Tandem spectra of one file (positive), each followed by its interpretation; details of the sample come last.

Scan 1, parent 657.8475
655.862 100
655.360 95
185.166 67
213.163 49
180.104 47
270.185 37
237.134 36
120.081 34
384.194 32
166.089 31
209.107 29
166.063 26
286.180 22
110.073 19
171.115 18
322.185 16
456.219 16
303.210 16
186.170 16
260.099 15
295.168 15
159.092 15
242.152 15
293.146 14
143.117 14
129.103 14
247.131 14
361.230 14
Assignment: Fragments with one fitting formula: 129.103 C6H13N2O+, 120.081 C8H10N+. Often a marker: 120.081 (phenylalanine immonium); isomers are possible. No confident formula. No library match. Elutes at 4.8 min.

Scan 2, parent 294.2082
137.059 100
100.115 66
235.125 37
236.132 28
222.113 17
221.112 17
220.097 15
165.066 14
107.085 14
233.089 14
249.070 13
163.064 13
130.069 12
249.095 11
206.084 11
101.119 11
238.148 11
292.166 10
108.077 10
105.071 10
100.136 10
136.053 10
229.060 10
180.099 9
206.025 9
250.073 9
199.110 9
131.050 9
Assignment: Fragments with one fitting formula: 105.071 C8H9+. No confident formula. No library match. Elutes at 4.9 min.

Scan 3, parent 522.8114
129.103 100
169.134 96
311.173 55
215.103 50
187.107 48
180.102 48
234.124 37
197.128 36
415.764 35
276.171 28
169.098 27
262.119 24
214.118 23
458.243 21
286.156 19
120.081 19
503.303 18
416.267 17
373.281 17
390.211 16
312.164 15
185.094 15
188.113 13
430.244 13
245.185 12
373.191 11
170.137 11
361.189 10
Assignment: Fragments with one fitting formula: 169.134 C9H17N2O+, 129.103 C6H13N2O+, 120.081 C8H10N+. Often a marker: 120.081 (phenylalanine immonium); isomers are possible. No confident formula. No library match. Elutes at 4.9 min.

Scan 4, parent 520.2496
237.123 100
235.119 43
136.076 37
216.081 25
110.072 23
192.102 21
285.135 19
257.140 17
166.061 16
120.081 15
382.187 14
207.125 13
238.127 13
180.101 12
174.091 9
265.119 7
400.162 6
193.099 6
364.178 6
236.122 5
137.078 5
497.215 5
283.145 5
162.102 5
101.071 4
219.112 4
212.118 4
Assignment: Fragments with one fitting formula: 120.081 C8H10N+. Often a marker: 120.081 (phenylalanine immonium); isomers are possible. Formula candidates: C22H38N3O11+, score 0.08. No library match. Elutes at 5.1 min.

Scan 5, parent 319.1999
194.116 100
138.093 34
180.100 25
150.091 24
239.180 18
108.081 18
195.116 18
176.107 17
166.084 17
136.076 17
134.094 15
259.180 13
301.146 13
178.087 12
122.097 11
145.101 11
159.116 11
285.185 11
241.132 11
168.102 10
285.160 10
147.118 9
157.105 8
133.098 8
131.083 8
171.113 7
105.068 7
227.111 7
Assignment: Neutral losses: C2H4O2 to 259.180. Fragments with one fitting formula: 159.116 C12H15+, 145.101 C11H13+, 122.097 C8H12N+, 108.081 C7H10N+. No confident formula. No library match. Elutes at 5.2 min.

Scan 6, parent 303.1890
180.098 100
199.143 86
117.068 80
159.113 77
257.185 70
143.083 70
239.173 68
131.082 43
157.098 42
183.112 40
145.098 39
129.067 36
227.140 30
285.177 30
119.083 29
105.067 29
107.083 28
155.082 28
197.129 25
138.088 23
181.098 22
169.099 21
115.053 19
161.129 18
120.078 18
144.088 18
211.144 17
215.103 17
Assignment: Neutral losses: H2O to 285.177, CH2O2 to 257.185, CH2O2 + H2O to 239.173. No confident formula. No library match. Elutes at 5.5 min.

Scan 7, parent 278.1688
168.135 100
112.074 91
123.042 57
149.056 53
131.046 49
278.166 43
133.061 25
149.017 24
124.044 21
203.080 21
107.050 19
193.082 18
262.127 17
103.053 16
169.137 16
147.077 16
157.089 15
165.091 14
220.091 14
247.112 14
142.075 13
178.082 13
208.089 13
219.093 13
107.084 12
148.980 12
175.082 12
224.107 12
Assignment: No confident formula. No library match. Elutes at 5.6 min.

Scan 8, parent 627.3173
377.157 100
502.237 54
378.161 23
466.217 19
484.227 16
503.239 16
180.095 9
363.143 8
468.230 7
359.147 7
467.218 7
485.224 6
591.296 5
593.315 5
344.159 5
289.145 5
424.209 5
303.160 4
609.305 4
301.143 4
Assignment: Formula candidates: C36H43N4O6+, score 0.12. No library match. Elutes at 5.8 min.

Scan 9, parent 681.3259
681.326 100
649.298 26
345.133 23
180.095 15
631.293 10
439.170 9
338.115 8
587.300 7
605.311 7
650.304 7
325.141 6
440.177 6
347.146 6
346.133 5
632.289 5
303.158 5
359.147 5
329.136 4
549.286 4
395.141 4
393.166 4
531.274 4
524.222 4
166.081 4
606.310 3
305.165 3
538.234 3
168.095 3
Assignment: Neutral losses: CH4O to 649.298, C5H8O4 to 549.286. No confident formula. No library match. Elutes at 5.9 min.

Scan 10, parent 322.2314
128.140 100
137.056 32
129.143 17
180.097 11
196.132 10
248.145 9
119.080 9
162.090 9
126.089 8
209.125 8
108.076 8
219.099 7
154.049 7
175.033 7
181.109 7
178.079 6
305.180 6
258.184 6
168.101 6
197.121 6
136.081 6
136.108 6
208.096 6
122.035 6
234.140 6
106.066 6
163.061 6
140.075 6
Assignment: Fragments with one fitting formula: 119.080 C4H11N2O2+, 106.066 C7H8N+. No confident formula. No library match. Elutes at 6.0 min.

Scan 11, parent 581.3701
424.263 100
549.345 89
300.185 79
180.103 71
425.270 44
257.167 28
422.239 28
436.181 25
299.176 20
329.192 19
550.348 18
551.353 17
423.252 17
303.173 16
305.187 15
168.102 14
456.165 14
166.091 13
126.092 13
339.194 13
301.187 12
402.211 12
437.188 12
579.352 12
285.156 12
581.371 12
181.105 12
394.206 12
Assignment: Neutral losses: CH4O to 549.345. Fragments with one fitting formula: 126.092 C7H12NO+. No confident formula. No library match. Elutes at 6.2 min.

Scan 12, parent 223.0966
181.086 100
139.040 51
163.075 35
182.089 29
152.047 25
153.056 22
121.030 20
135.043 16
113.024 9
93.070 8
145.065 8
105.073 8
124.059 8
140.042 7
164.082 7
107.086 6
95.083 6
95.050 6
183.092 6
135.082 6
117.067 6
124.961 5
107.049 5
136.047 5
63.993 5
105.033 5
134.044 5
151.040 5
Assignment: Neutral losses: C2H2O to 181.086, C2H4O2 to 163.075. Formula candidates: C12H15O4+, score 0.85. If right, neutral C12H14O4, [M+H]+. Under C12H15O4+: main product ions: 181.086 C10H13O3+, 163.075 C10H11O2+, 151.040 C8H7O3+, 145.065 C10H9O+, 139.040 C7H7O3+, 135.043 C8H7O2+, 113.024 C5H5O3+, 107.086 C8H11+, 107.049 C7H7O+, 105.033 C7H5O+, 95.050 C6H7O+, 93.070 C7H9+. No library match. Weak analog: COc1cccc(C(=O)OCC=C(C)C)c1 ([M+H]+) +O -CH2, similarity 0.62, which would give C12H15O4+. Elutes at 6.2 min.

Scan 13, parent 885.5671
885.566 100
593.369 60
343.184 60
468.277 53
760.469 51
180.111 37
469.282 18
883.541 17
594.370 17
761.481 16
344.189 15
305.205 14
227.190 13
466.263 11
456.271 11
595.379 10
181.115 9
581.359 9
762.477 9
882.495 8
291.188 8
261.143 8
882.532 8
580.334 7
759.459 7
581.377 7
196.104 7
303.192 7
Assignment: Tentative composition C49H82NaO12+. Another ion of the same compound would help confirm this. Elutes at 6.4 min.
Assigned peaks: 261.143: C14H22NaO3+; 581.377: C34H54NaO6+; 885.566: C49H82NaO12+ precursor

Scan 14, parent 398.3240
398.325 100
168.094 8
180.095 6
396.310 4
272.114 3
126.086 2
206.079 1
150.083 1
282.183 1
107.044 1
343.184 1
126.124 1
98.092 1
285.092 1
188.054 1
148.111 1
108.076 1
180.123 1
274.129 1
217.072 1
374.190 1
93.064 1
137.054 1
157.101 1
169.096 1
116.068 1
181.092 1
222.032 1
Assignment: Fragments with one fitting formula: 157.101 C12H13+. No confident formula. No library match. Elutes at 6.6 min.

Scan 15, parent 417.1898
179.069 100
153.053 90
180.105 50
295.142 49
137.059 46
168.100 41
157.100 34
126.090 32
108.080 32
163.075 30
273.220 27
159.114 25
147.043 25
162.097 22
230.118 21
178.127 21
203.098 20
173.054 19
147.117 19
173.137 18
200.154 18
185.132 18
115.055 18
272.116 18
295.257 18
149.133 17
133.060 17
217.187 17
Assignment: Fragments with one fitting formula: 173.054 C6H9N2O4+, 149.133 C11H17+, 147.117 C11H15+, 115.055 C9H7+. No confident formula. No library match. Elutes at 6.8 min.

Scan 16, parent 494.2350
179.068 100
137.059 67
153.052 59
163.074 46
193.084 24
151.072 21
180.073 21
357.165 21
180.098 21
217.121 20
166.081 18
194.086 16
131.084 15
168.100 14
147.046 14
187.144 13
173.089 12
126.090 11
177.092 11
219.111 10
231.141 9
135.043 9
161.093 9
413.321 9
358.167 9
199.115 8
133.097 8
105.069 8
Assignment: Tentative composition C25H36NO9+. Another ion of the same compound would help confirm this. Elutes at 6.8 min.
Assigned peaks: 105.069: C8H9+; 131.084: C10H11+; 135.043: C8H7O2+; 137.059: C8H9O2+; 163.074: C10H11O2+; 177.092: C11H13O2+; 179.068: C10H11O3+; 217.121: C14H17O2+

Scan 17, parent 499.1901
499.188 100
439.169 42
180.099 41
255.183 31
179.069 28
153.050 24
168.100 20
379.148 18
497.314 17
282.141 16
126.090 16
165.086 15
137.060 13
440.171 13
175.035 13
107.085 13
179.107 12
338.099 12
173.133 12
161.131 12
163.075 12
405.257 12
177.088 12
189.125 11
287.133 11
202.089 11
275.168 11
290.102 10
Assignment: Tentative composition C25H32NaO9+. This scan alone may not settle the call. Elutes at 6.9 min.
Possible structures for C25H32O9 [M+Na]+ (probability): COc1cc(CCC(CC(CCc2cc(O)c(O)c(OC)c2)OC(C)=O)OC(C)=O)ccc1O: 11%; other: 89%
Assigned peaks: 107.085: C8H11+; 137.060: C8H9O2+; 163.075: C10H11O2+; 173.133: C13H17+; 175.035: C8H8NaO3+; 177.088: C9H14NaO2+; 179.069: C10H11O3+; 179.107: C11H15O2+; 189.125: C11H18NaO+; 287.133: C10H23O9+; 379.148: C21H24NaO5+; 439.169: C23H28NaO7+; 499.188: C25H32NaO9+ precursor

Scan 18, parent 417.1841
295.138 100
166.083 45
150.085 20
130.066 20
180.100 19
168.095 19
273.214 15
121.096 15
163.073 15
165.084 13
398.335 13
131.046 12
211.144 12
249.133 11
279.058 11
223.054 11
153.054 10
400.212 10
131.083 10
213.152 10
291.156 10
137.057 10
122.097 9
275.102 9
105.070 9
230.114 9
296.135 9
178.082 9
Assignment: Fragments with one fitting formula: 130.066 C9H8N+, 122.097 C8H12N+, 121.096 C4H13N2O2+, 105.070 C8H9+. Often a marker: 130.066 (indole methylene); isomers are possible. No confident formula. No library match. Elutes at 6.9 min.

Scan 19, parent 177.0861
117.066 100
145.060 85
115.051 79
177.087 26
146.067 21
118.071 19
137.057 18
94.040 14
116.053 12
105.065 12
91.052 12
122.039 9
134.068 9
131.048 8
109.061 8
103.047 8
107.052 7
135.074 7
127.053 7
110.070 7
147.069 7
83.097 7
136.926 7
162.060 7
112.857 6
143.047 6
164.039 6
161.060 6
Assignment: Neutral losses: CH4O to 145.060, C2H4O2 to 117.066. Fragments with one fitting formula: 145.060 C5H9N2O3+, 105.065 C3H9N2O2+. No confident formula. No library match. Elutes at 7.1 min.

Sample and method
Organisms in the study include: Homo sapiens, Rattus norvegicus
MS platform: maXis
Preparation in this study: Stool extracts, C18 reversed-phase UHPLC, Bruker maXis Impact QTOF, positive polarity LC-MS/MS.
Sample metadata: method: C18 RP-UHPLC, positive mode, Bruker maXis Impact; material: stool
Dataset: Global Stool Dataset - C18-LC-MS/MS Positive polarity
